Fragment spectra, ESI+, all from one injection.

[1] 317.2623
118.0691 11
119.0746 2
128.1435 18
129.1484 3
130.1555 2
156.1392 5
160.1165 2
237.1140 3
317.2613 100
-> Best ion formula, uncertain: C17H37N2OS+. Observed at 578 s.
Annotated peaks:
  317.2613 precursor
  160.1165 C8H18NS+
  156.1392 C9H18NO+
  128.1435 C8H18N+
  118.0691 C5H12NS+
Ranked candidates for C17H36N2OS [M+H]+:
  CCCCN(CCCC)SC(=O)N(CCCC)CCCC (in silico) (19%)
  not listed (81%)

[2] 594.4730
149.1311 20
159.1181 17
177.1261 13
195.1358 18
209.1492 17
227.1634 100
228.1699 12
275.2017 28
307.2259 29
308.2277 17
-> Best ion formula, uncertain: C35H64NO6+. Observed at 585 s.
Annotated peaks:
  307.2259 C19H31O3+
  275.2017 C18H27O2+
  227.1634 C13H23O3+
  177.1261 C12H17O+

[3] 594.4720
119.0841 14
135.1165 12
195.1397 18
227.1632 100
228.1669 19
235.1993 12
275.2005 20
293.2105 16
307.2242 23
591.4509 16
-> Best ion formula, uncertain: C35H64NO6+. Observed at 586 s.
Annotated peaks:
  293.2105 C18H29O3+
  275.2005 C18H27O2+
  227.1632 C13H23O3+
  135.1165 C10H15+

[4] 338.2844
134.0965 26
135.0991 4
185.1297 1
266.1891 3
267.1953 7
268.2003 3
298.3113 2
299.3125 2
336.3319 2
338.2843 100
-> Best ion formula, uncertain: C24H36N+. This scan alone may not settle the call. Observed at 590 s.
Annotated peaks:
  338.2843 precursor
  266.1891 C19H24N+ (C5H12 lost)
  134.0965 C9H12N+

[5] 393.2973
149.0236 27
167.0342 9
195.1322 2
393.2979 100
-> Best ion formula, uncertain: C22H42NaO4+. Observed at 596 s.

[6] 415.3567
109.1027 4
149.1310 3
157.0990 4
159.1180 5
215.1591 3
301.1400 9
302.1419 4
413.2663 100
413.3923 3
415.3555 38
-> The ion is C28H47O2+. This scan alone may not settle the call. Some main peaks are unassigned, so the spectrum may be mixed. Observed at 596 s.

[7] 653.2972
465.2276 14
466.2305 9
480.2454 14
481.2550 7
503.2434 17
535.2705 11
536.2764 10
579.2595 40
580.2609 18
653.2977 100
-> Likely formula C37H40N4O7 ([M+H]+, ion C37H41N4O7+). Observed at 598 s.
Annotated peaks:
  653.2977 precursor
  579.2595 C34H35N4O5+ (C3H6O2 lost)
  480.2454 C34H30N3+
  466.2305 C26H32N3O5+
Ranked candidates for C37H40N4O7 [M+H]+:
  C=Cc1c2[nH]c(c1C)C=C1N=C(C(=C(O)C(=O)OC)C3=NC(=CC4=NC(=C2)C(C)=C4CC)C(C)=C3C(=O)OC)C(CCC(=O)OC)C1C (12%)
  not listed (88%)

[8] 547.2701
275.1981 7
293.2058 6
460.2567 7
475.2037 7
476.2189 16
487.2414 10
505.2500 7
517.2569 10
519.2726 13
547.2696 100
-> Precursor loses CO to 519.2726, CH2O to 517.2569. No formula scored well. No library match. Observed at 598 s.

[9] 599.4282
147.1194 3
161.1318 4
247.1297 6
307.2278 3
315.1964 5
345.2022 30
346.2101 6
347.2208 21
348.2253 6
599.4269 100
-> Best ion formula, uncertain: C35H60NaO6+. Observed at 603 s.
Annotated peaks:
  599.4269 precursor
  346.2101 C19H31NaO4+•
  345.2022 C19H30NaO4+
  315.1964 C20H27O3+
  307.2278 C19H31O3+
  247.1297 C13H20NaO3+
  161.1318 C12H17+

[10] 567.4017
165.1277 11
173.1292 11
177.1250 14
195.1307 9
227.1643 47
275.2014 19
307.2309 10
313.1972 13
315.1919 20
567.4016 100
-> Low-mass fragments fit 165.1277 C11H17O+. No formula scored well. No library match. Observed at 615 s.

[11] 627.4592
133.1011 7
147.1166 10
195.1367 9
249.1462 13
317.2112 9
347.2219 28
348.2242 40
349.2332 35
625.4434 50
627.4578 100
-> Low-mass fragments fit 147.1166 C11H15+, 133.1011 C10H13+. No formula scored well. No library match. Observed at 616 s.

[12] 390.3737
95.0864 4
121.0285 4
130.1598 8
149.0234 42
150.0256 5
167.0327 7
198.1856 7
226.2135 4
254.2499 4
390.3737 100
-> Low-mass fragments fit 130.1598 C8H20N+, 95.0864 C7H11+. No formula scored well. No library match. Observed at 617 s.

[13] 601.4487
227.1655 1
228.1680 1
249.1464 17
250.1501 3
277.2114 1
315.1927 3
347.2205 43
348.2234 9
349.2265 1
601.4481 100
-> Likely formula C35H62O6 ([M+Na]+, ion C35H62NaO6+). This ion alone may not settle the call. Observed at 619 s.
Annotated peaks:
  601.4481 precursor
  315.1927 C18H28NaO3+
  249.1464 C13H22NaO3+

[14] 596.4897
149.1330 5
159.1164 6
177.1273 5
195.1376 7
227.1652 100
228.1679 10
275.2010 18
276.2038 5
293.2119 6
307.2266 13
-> Likely formula C35H62O6 ([M+NH4]+, ion C35H66NO6+). Observed at 619 s.
Annotated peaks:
  307.2266 C19H31O3+
  293.2119 C18H29O3+
  275.2010 C18H27O2+
  227.1652 C13H23O3+
  195.1376 C12H19O2+
  177.1273 C12H17O+
  159.1164 C12H15+
  149.1330 C11H17+

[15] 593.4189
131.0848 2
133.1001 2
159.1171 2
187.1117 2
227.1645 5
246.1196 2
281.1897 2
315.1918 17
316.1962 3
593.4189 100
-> Low-mass fragments fit 159.1171 C12H15+, 131.0848 C10H11+. No formula scored well. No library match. Observed at 623 s.

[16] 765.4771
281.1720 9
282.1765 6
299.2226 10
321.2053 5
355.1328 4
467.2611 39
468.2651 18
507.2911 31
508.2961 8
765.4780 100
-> Likely formula C40H70O12 ([M+Na]+, ion C40H70NaO12+). Observed at 623 s.
Annotated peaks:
  765.4780 precursor
  507.2911 C26H44NaO8+
  355.1328 C24H19O3+
  299.2226 C17H31O4+
  281.1720 C14H26NaO4+

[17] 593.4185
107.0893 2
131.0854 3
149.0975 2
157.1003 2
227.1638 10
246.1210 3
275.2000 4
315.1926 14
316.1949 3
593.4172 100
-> Low-mass fragments fit 131.0854 C10H11+. No formula scored well. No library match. Observed at 624 s.

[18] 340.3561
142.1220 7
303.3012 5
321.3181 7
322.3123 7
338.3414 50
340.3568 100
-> The ion is C22H46NO+. This scan alone may not settle the call. Observed at 627 s.

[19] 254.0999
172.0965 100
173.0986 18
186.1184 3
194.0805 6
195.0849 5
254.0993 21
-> Likely formula C10H17NO5 ([M+Na]+, ion C10H17NNaO5+). Observed at 633 s.
Annotated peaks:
  254.0993 precursor
  194.0805 C10H12NO3+ (H5NaO2 lost)
  172.0965 C8H14NO3+ (C2H3NaO2 lost)
Ranked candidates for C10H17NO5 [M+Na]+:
  2-[acetyl(2-acetyloxyethyl)amino]ethyl acetate, CC(=O)OCCN(CCOC(C)=O)C(C)=O (23%)
  CC(=O)OC1CN2CCC(O)C2C(O)C1O (7%)
  (2-acetamido-3-acetyloxy-2-methylpropyl) acetate, CC(=O)NC(C)(COC(C)=O)COC(C)=O (5%)
  CC(=O)OC1CCN2CC(O)C(O)C(O)C12 (4%)
  not listed (61%)

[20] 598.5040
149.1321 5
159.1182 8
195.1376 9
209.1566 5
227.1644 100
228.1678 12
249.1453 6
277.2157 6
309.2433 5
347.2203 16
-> Likely formula C35H64O6 ([M+NH4]+, ion C35H68NO6+). This ion alone may not settle the call. Observed at 637 s.
Annotated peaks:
  309.2433 C19H33O3+
  277.2157 C18H29O2+
  227.1644 C13H23O3+
  195.1376 C12H19O2+
  149.1321 C11H17+

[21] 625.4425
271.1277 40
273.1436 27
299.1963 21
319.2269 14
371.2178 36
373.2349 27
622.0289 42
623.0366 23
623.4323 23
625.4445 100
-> Best ion formula, uncertain: C39H61O6+. This scan alone may not settle the call. Observed at 637 s.

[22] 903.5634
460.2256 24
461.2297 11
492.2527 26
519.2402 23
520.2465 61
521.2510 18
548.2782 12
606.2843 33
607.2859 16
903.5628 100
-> Likely formula C55H74N4O7 ([M+H]+, ion C55H75N4O7+). Observed at 640 s.
Annotated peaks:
  903.5628 precursor
  606.2843 C38H40NO6+
  492.2527 C33H34NO3+
Ranked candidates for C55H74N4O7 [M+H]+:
  C=Cc1c(C)c2cc3nc(c4c5nc(cc6[nH]c(cc1[nH]2)c(C)c6CC)C(C)=C5C(=O)OC4(O)C(=O)OC)C(CCC(=O)OCC=C(C)CCCC(C)CCCC(C)CCCC(C)C)C3C (18%)
  C=Cc1c(C)c2cc3nc(c4c5nc(cc6[nH]c(cc1[nH]2)c(C)c6CC)C(C)=C5C1(O)OOC41C(=O)OC)C(CCC(=O)OCC=C(C)CCCC(C)CCCC(C)CCCC(C)C)C3C (3%)
  not listed (79%)

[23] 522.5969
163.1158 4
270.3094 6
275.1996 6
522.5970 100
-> Best ion formula, uncertain: C36H76N+. Observed at 642 s.

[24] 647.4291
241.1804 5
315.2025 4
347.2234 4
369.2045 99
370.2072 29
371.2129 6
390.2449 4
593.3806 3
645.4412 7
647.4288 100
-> Best ion formula, uncertain: C39H60NaO6+. This ion alone may not settle the call. Observed at 643 s.
Annotated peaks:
  647.4288 precursor
  241.1804 C14H25O3+

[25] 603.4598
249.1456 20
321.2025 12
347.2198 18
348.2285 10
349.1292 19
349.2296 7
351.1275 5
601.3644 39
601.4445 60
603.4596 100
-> The ion is C35H64NaO6+. This scan alone may not settle the call. Observed at 643 s.

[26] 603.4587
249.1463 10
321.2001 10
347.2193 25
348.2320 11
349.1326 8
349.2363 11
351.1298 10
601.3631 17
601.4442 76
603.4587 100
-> The ion is C35H64NaO6+. This scan alone may not settle the call. Observed at 644 s.

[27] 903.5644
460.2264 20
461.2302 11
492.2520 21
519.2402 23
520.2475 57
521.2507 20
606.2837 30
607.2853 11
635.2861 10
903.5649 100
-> Best ion formula, uncertain: C55H75N4O7+. This scan alone may not settle the call. Observed at 647 s.
Annotated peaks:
  903.5649 precursor
  635.2861 C37H39N4O6+
  606.2837 C38H40NO6+
  460.2264 C32H30NO2+

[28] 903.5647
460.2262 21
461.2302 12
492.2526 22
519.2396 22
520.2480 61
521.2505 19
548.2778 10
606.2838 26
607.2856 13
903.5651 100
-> Best ion formula, uncertain: C55H75N4O7+. This scan alone may not settle the call. Observed at 648 s.
Annotated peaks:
  903.5651 precursor
  606.2838 C38H40NO6+
  520.2480 C34H34NO4+
  492.2526 C33H34NO3+
  460.2262 C32H30NO2+

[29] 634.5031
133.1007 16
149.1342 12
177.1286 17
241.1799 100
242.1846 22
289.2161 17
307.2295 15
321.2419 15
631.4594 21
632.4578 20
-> Best ion formula, uncertain: C38H68NO6+. Observed at 657 s.
Annotated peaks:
  321.2419 C20H33O3+
  307.2295 C22H29N+•
  289.2161 C19H29O2+
  241.1799 C14H25O3+
  133.1007 C10H13+

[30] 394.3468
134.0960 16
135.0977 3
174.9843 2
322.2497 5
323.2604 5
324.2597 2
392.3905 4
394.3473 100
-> [M+H]+ of C28H43N, probably DODPA, CC(C)(C)CC(C)(C)c1ccc(Nc2ccc(C(C)(C)CC(C)(C)C)cc2)cc1. This scan alone may not settle the call. Observed at 660 s.
Annotated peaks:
  394.3473 precursor
  323.2604 C23H33N+•
  134.0960 C9H12N+
Ranked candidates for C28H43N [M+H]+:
  DODPA, CC(C)(C)CC(C)(C)c1ccc(Nc2ccc(C(C)(C)CC(C)(C)C)cc2)cc1 (76%)
  CCC(C)CC(C)(C)c1ccc(Nc2ccc(C(C)(C)CC(C)(C)C)cc2)cc1 (7%)
  not listed (17%)

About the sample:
Organism or sample type: Cyanobacteria
Mass spectrometer: maXis
Dataset: Cyanobacteria Plate 32 33 34
Tags: cyanobacterial extracts
